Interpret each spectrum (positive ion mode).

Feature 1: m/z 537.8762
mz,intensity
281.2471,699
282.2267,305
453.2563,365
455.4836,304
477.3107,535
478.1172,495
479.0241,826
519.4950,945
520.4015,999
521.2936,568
Reads as inorganic or metal-containing ion. This scan alone may not settle the call. Estimated probability 0.78. Retention time: 87.9 min.

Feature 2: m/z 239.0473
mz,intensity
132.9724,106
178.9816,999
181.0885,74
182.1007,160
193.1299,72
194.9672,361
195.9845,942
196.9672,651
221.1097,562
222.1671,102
Reads as inorganic or metal-containing ion. This scan alone may not settle the call. Estimated probability 0.75. Retention time: 88.0 min.

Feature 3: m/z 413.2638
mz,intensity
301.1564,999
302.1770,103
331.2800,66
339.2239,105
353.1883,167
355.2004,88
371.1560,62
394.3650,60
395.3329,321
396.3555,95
Ion formula probably C24H38NaO4+. This scan alone may not settle the call. Retention time: 88.3 min.

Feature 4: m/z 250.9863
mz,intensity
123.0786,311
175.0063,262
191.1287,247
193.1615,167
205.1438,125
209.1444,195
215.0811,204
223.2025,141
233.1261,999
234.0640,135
Reads as inorganic or metal-containing ion. This scan alone may not settle the call. Estimated probability 0.78. Retention time: 88.3 min.

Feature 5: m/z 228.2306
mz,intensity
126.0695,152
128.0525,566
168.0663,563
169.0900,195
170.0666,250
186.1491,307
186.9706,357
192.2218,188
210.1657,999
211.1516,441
Ion formula probably C14H30NO+. Some main peaks are unassigned, so the spectrum may be mixed. Retention time: 88.5 min.

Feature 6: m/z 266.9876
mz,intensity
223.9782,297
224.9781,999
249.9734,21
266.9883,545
Reads as inorganic or metal-containing ion. Estimated probability 0.80. Retention time: 88.5 min.

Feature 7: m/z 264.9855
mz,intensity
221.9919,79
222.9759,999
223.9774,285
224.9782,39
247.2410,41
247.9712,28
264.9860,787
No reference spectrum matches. Formula candidates: C4H11O9P2+ (score 0.10, explains 28%). Mass differences fit C2H2O to 222.9759. Retention time: 88.6 min.

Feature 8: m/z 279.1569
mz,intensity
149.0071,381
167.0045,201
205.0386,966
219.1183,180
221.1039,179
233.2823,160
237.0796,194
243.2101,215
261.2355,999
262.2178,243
Composition C16H23O4+; not identified further. This scan alone may not settle the call. Some main peaks are unassigned, so the spectrum may be mixed. Retention time: 88.7 min.

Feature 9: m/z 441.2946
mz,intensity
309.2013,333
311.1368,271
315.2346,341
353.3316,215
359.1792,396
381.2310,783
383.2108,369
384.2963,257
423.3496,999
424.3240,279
Ion formula probably C28H41O4+. This scan alone may not settle the call. Retention time: 88.7 min.

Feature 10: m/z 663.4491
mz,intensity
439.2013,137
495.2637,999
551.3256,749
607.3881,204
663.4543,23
[M+H]+ of C42H63O4P; best candidate, uncertain: Tris(2,4-di-tert-butylphenyl)phosphate, CC(C)(C)c1ccc(OP(=O)(Oc2ccc(C(C)(C)C)cc2C(C)(C)C)Oc2ccc(C(C)(C)C)cc2C(C)(C)C)c(C(C)(C)C)c1. Estimated probability 0.54. Retention time: 88.7 min.
Peak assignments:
  439.2013 C26H32O4P+
  495.2637 C30H40O4P+
  551.3256 C34H48O4P+
  607.3881 C38H56O4P+
  663.4543 C42H64O4P+ precursor
Candidates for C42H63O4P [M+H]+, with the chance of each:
  0.54 Tris(2,4-di-tert-butylphenyl)phosphate, CC(C)(C)c1ccc(OP(=O)(Oc2ccc(C(C)(C)C)cc2C(C)(C)C)Oc2ccc(C(C)(C)C)cc2C(C)(C)C)c(C(C)(C)C)c1
  0.04 tris(3,5-ditert-butylphenyl) phosphate, CC(C)(C)c1cc(OP(=O)(Oc2cc(C(C)(C)C)cc(C(C)(C)C)c2)Oc2cc(C(C)(C)C)cc(C(C)(C)C)c2)cc(C(C)(C)C)c1
  0.42 other

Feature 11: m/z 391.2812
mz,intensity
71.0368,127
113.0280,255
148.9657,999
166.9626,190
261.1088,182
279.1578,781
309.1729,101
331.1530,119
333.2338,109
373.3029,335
Ion formula probably C24H39O4+. Some main peaks are unassigned, so the spectrum may be mixed. Retention time: 88.8 min.

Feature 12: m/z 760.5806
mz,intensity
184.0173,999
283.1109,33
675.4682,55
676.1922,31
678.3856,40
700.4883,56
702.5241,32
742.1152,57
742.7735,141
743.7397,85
Ion formula probably C42H83NO8P+. This scan alone may not settle the call. Retention time: 88.8 min.

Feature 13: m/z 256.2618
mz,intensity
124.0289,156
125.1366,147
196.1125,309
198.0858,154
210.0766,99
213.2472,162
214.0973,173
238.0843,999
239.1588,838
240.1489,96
Ion formula probably C16H34NO+. Some main peaks are unassigned, so the spectrum may be mixed. Retention time: 88.9 min.

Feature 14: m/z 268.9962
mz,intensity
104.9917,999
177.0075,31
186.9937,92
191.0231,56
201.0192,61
Likely salt cluster ion: C6H9O6Na4+. Estimated probability 0.97. Retention time: 88.9 min.

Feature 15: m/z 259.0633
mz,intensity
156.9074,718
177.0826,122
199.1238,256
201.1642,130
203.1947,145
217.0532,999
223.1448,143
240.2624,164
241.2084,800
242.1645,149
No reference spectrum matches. No confident formula. Mass differences fit C2H2O to 217.0532. Retention time: 89.1 min.

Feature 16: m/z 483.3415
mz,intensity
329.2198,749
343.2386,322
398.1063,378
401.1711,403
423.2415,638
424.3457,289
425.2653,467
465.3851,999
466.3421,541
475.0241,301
Ion formula probably C29H48NaO4+. This scan alone may not settle the call. Retention time: 89.2 min.

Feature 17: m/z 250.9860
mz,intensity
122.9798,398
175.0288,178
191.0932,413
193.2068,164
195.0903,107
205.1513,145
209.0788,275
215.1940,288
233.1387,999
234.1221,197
Reads as inorganic or metal-containing ion. This scan alone may not settle the call. Estimated probability 0.78. Retention time: 89.3 min.

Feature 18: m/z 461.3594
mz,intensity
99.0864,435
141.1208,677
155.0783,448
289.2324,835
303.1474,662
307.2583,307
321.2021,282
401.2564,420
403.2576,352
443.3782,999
Ion formula probably C29H49O4+. This scan alone may not settle the call. Some main peaks are unassigned, so the spectrum may be mixed. Retention time: 89.4 min.

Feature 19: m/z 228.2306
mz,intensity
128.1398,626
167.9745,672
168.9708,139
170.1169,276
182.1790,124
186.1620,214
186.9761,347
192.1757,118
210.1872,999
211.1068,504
Ion formula probably C14H30NO+. Some main peaks are unassigned, so the spectrum may be mixed. Retention time: 89.5 min.

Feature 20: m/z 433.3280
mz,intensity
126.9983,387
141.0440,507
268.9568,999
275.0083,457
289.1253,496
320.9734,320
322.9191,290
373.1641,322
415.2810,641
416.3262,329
Ion formula probably C27H45O4+. Some main peaks are unassigned, so the spectrum may be mixed. Retention time: 89.5 min.

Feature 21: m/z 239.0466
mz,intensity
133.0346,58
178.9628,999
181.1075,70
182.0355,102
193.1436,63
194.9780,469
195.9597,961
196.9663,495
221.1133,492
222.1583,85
Reads as inorganic or metal-containing ion. Estimated probability 0.80. Retention time: 89.5 min.

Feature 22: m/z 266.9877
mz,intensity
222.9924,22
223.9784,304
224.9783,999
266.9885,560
Reads as inorganic or metal-containing ion. Estimated probability 0.80. Retention time: 89.5 min.

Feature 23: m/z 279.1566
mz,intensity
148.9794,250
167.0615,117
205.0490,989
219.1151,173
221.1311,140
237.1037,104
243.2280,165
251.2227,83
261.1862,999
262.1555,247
Composition C16H23O4+; not identified further. This scan alone may not settle the call. Some main peaks are unassigned, so the spectrum may be mixed. Retention time: 89.7 min.

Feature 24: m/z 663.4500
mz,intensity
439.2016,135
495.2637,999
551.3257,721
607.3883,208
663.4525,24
[M+H]+ of C42H63O4P; best candidate, uncertain: Tris(2,4-di-tert-butylphenyl)phosphate, CC(C)(C)c1ccc(OP(=O)(Oc2ccc(C(C)(C)C)cc2C(C)(C)C)Oc2ccc(C(C)(C)C)cc2C(C)(C)C)c(C(C)(C)C)c1. Estimated probability 0.54. Retention time: 89.7 min.
Peak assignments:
  439.2016 C26H32O4P+
  495.2637 C30H40O4P+
  551.3257 C34H48O4P+
  607.3883 C38H56O4P+
  663.4525 C42H64O4P+ precursor
Candidates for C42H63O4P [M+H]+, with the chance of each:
  0.54 Tris(2,4-di-tert-butylphenyl)phosphate, CC(C)(C)c1ccc(OP(=O)(Oc2ccc(C(C)(C)C)cc2C(C)(C)C)Oc2ccc(C(C)(C)C)cc2C(C)(C)C)c(C(C)(C)C)c1
  0.04 tris(3,5-ditert-butylphenyl) phosphate, CC(C)(C)c1cc(OP(=O)(Oc2cc(C(C)(C)C)cc(C(C)(C)C)c2)Oc2cc(C(C)(C)C)cc(C(C)(C)C)c2)cc(C(C)(C)C)c1
  0.42 other

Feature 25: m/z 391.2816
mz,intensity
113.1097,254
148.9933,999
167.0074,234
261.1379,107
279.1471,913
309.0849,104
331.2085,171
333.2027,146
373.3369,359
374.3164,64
Composition C24H39O4+; not identified further. This scan alone may not settle the call. Some main peaks are unassigned, so the spectrum may be mixed. Retention time: 89.8 min.

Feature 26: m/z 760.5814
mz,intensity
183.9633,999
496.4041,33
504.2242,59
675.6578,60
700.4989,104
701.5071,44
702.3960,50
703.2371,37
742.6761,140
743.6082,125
Ion formula probably C42H83NO8P+. Estimated probability 0.52. Retention time: 89.8 min.
Peak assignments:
  183.9633 C2H3NO7P+
  700.4989 C39H73O8P+•
  701.5071 C39H74O8P+

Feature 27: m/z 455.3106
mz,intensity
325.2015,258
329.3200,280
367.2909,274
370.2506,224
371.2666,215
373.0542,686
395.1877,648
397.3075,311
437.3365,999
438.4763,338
Ion formula probably C27H44NaO4+. This scan alone may not settle the call. Retention time: 89.9 min.

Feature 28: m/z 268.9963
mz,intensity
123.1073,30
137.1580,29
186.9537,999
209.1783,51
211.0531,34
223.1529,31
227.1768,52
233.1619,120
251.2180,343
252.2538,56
Likely salt cluster ion: C6H9O6Na4+. This scan alone may not settle the call. Estimated probability 0.95. Retention time: 89.9 min.

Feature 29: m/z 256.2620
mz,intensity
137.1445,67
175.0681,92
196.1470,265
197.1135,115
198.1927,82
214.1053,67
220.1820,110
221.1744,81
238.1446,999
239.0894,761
Ion formula probably C16H34NO+. This scan alone may not settle the call. Some main peaks are unassigned, so the spectrum may be mixed. Retention time: 90.0 min.

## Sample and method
Source: Homo sapiens
MS platform: LTQ Orbitrap Velos
Sample metadata: treatment: mock infection; time: 7 hours; material: Calu-3 2B4 cells; method: lipidomics, positive mode
Data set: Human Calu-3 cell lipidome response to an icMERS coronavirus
